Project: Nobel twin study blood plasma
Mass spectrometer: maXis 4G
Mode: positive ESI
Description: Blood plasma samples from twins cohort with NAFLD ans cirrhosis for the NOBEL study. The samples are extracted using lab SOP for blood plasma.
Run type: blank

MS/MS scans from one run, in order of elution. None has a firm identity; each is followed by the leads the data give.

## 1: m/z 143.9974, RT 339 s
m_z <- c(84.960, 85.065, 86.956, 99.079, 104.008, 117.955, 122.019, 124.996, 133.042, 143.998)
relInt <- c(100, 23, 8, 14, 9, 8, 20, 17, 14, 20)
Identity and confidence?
Ion formula probably C3H8Cl2NO+. Another ion of the same compound would help confirm this. Estimated probability 0.57.
Peak formulas, by exact mass: 143.998 C3H8Cl2NO+ (precursor); 84.960 CH3Cl2+

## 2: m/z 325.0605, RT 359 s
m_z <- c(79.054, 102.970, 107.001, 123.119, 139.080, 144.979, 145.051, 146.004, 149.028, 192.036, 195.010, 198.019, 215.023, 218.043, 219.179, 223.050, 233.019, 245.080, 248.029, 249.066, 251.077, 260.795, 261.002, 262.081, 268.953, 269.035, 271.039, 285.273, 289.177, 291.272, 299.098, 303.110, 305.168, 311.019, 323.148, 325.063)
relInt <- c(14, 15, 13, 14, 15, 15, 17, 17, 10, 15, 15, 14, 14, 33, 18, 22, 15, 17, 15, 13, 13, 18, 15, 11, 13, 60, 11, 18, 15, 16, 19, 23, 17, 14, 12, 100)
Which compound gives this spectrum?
Mass differences fit C6H8O6 to 149.028.

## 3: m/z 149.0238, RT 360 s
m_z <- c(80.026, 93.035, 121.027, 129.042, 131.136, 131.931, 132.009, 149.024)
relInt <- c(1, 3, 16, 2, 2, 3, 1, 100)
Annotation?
The ion is C8H5O3+. A better scan would help confirm this.

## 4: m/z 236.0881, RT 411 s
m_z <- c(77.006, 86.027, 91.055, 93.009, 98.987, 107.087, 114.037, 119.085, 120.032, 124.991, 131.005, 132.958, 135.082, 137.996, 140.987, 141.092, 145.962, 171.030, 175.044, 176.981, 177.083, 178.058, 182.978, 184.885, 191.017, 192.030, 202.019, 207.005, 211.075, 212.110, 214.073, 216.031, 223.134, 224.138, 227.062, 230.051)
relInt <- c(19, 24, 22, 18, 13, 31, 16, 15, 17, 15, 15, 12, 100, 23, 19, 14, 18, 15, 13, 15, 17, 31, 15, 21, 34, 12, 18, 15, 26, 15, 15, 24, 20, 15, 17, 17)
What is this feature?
No confident match or formula.

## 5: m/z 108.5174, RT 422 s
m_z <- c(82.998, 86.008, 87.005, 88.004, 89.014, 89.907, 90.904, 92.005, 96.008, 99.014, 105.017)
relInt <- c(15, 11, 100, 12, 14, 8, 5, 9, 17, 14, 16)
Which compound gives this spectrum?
No confident match or formula.

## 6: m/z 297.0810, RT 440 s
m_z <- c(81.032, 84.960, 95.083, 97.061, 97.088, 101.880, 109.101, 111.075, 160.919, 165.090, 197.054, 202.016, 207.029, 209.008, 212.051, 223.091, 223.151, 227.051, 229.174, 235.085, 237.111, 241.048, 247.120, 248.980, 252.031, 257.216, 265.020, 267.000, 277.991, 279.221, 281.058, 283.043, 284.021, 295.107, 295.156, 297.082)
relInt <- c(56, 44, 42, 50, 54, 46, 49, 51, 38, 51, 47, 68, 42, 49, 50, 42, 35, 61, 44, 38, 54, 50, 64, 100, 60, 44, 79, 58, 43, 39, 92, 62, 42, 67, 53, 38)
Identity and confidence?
No annotation.

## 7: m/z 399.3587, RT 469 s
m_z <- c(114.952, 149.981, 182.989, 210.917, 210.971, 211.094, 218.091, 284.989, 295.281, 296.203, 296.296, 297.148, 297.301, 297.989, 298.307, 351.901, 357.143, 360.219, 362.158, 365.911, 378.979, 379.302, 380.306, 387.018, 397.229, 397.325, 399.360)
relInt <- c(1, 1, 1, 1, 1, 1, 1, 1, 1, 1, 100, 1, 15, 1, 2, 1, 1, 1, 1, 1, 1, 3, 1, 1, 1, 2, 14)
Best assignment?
[M+H]+ of C23H46N2O3; probably pendecamaine, CCCCCCCCCCCCCCCC(=O)NCCC[N+](C)(C)CC(=O)[O-] or a near isomer. Estimated probability 0.79.
Ranked candidates for C23H46N2O3 [M+H]+: pendecamaine, CCCCCCCCCCCCCCCC(=O)NCCC[N+](C)(C)CC(=O)[O-], p=79%; none of these, p=21%
Peak formulas, by exact mass: 399.360 C23H47N2O3+ (precursor); 296.296 C19H38NO+

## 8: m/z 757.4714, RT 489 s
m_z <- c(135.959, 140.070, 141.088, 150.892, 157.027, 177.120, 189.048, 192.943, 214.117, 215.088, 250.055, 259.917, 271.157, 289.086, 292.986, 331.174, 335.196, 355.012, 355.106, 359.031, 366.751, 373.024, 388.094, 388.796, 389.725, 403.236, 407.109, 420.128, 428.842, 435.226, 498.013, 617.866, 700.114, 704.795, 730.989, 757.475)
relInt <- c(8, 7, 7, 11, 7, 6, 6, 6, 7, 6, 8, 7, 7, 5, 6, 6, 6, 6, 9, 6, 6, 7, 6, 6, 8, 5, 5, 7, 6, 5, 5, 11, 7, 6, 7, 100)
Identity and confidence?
Ion formula probably C38H70NaO13+. Another ion of the same compound would help confirm this.

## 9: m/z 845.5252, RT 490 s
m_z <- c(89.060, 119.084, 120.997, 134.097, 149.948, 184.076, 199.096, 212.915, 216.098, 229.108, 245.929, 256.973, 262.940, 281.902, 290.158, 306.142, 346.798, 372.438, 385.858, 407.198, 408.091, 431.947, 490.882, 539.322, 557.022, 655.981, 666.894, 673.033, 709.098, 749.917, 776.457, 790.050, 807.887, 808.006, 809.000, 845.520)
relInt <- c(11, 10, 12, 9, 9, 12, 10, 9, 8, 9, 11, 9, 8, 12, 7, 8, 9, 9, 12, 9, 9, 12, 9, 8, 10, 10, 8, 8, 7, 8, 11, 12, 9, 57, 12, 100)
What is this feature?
Unknown.

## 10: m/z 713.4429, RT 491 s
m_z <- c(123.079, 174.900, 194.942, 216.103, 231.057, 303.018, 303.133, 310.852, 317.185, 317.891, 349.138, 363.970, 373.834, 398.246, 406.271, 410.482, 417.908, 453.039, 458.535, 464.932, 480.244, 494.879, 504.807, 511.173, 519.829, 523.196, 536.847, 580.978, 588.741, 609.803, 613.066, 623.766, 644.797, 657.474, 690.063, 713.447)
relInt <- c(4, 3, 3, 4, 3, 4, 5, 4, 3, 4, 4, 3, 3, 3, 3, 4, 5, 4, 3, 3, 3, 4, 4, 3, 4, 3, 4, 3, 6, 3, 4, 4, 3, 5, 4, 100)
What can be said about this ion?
Ion formula probably C36H66NaO12+. Another ion of the same compound would help confirm this.

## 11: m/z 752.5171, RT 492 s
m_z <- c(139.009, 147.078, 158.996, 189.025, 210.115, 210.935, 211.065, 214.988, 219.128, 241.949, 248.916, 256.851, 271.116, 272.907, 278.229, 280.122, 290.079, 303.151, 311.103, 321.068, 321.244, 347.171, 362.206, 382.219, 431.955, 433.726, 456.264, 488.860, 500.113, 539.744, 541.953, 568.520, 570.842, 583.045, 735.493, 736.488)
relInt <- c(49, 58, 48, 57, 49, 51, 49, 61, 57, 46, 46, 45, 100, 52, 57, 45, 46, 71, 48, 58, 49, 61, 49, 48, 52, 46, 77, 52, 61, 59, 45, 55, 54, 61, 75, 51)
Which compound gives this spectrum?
Ion formula probably C38H74NO13+. A better scan would help confirm this. Much of the strong signal is not assigned to this ion.

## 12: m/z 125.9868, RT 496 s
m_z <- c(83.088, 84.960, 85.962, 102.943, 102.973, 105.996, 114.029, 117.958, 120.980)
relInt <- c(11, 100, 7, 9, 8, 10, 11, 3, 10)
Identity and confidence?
Reads as inorganic or metal-containing ion. Estimated probability 0.80.

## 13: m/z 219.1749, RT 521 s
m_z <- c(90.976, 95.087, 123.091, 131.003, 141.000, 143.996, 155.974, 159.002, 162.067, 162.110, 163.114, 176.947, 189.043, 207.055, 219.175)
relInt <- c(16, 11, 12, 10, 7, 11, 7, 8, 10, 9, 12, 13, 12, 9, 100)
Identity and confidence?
Ion formula probably C15H23O+. A better scan would help confirm this.

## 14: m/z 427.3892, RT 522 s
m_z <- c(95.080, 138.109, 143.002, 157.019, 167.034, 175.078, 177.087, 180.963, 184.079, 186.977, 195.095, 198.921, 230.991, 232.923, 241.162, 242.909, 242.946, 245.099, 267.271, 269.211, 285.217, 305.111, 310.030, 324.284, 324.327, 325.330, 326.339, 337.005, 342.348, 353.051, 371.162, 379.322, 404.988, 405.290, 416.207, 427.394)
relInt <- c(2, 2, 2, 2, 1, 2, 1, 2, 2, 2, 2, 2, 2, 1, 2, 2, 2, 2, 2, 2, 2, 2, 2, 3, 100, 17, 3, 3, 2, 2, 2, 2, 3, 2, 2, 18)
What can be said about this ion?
Tentatively carboxymethyl-dimethyl-[3-(octadecanoylamino)propyl]azanium, CCCCCCCCCCCCCCCCCC(=O)NCCC[N+](C)(C)CC(=O)[O-] or a related isomer (C25H50N2O3, [M+H]+). A better scan would help confirm this. Estimated probability 0.55.
Ranked candidates for C25H50N2O3 [M+H]+: carboxymethyl-dimethyl-[3-(octadecanoylamino)propyl]azanium, CCCCCCCCCCCCCCCCCC(=O)NCCC[N+](C)(C)CC(=O)[O-], p=55%; CC(C)CCCCCCCCCCCCCCC(=O)NCCC[N+](C)(C)CC(=O)[O-], p=4%; none of these, p=41%
Peak formulas, by exact mass: 427.394 C25H51N2O3+ (precursor); 324.327 C21H42NO+

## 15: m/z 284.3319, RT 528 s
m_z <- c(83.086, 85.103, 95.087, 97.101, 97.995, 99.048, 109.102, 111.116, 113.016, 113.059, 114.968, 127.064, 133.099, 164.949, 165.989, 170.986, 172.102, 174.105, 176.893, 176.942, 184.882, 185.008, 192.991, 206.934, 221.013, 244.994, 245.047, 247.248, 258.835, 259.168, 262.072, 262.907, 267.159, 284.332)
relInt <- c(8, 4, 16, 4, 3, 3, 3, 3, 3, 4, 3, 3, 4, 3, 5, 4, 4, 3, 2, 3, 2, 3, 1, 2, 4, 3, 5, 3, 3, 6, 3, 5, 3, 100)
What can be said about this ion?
Unknown.
